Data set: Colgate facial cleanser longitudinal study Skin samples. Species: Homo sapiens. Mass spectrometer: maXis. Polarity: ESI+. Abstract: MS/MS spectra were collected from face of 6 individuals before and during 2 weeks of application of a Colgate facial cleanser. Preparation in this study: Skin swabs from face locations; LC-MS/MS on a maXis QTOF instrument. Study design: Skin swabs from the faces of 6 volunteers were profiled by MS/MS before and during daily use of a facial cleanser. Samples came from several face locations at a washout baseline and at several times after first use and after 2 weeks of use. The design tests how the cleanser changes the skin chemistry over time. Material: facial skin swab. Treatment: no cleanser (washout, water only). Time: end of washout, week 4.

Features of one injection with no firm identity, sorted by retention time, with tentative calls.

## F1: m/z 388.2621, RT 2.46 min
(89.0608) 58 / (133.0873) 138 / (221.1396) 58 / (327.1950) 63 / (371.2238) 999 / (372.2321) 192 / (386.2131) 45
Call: Candidate ion formulas, none certain: C19H38N3O3S+ (74% of fragment height). Low-mass fragments fit 89.0608 C4H9O2+.

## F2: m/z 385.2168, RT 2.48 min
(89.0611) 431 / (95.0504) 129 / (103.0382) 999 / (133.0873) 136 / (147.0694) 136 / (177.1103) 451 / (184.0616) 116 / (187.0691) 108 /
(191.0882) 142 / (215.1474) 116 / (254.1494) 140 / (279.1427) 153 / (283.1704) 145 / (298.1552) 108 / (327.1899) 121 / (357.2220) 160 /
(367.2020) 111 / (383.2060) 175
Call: Neutral losses: CO to 357.2220. Low-mass fragments fit 103.0382 C4H7O3+.

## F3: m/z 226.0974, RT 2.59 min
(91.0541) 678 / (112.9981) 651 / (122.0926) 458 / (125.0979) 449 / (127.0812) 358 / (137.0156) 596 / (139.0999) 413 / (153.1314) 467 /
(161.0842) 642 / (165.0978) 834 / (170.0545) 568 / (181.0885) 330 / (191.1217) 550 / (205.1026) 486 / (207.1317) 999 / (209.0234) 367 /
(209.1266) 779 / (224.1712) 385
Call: Low-mass fragments fit 91.0541 C7H7+. Possible markers: 91.0541 (benzyl or tropylium).

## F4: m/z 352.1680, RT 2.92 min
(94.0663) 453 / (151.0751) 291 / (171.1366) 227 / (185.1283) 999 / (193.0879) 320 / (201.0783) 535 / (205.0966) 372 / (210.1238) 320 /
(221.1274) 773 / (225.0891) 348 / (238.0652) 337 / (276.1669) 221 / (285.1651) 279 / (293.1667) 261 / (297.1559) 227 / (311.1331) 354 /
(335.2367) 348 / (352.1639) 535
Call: Candidate ion formulas, none certain: C17H26N3O3S+ (68% of fragment height).

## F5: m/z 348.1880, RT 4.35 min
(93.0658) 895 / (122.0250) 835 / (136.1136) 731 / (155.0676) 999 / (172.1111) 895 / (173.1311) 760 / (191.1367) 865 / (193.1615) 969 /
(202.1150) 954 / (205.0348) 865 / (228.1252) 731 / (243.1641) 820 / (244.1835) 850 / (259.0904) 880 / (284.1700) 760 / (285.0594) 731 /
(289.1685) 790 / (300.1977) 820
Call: Neutral losses: CH2O2 + H2O to 284.1700.

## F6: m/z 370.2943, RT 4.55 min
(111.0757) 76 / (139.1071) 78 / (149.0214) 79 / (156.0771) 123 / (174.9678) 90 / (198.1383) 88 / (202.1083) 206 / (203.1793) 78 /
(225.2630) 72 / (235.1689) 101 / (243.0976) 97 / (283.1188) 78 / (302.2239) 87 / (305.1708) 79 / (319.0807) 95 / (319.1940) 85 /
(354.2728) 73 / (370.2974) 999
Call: Candidate ion formulas, none certain: C21H40NO4+ (42% of fragment height).

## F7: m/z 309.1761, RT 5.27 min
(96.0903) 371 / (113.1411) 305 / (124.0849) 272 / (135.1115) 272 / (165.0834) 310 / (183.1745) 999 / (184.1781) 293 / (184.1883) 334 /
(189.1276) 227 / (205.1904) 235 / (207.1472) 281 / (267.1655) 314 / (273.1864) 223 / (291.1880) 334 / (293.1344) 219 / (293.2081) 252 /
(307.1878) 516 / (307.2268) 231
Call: Neutral losses: C2H2O to 267.1655. Low-mass fragments fit 135.1115 C5H15N2O2+.

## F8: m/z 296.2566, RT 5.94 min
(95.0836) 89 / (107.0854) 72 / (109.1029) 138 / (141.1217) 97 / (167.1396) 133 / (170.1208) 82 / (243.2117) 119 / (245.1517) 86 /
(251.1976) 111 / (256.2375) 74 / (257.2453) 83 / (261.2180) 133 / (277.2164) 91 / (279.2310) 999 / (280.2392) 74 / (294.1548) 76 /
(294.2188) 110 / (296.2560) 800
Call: Ion formula probably C18H34NO2+.
Fragment ions: m/z 296.2560 precursor; m/z 279.2310 C18H31O2+ loss of NH3; m/z 257.2453 C16H33O2+ loss of C2HN; m/z 243.2117 C18H27+ loss of 2 H2O + NH3; m/z 107.0854 C8H11+ loss of C10H23NO2

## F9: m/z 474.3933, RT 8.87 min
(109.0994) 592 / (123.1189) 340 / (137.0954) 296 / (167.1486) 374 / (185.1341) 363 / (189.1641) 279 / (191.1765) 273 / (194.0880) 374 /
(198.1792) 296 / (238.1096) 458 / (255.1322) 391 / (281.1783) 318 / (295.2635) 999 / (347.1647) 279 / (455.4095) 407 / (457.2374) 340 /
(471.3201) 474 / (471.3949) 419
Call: Ion formula probably C30H52NO3+. Some main peaks are unassigned, so the spectrum may be mixed.

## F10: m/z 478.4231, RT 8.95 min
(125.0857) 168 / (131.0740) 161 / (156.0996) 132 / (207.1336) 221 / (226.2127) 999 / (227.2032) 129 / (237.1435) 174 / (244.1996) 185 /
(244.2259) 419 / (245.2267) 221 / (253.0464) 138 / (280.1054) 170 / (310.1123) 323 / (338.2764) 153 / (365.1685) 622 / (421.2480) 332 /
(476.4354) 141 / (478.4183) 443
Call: Ion formula probably C30H56NO3+. A better scan would help confirm this. Some main peaks are unassigned, so the spectrum may be mixed.
